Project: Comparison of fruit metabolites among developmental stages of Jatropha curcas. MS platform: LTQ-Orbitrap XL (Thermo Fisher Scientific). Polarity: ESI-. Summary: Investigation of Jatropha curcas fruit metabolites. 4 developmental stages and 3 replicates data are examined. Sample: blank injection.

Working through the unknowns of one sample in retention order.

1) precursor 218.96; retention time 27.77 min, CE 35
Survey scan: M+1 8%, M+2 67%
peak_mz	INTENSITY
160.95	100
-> Ion formula C8H5Cl2O3-; adduct and structure open. A better scan would help confirm this.

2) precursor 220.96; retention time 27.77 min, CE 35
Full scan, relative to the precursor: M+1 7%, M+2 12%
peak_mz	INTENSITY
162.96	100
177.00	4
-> Ion formula C8H5Cl2O3-; adduct and structure open. What was isolated is the M+2 isotope of that ion.

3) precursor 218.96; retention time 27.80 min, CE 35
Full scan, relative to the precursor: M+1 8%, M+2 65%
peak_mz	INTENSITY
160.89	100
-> Best ion formula, uncertain: C8H5Cl2O3-. A better scan would help confirm this.
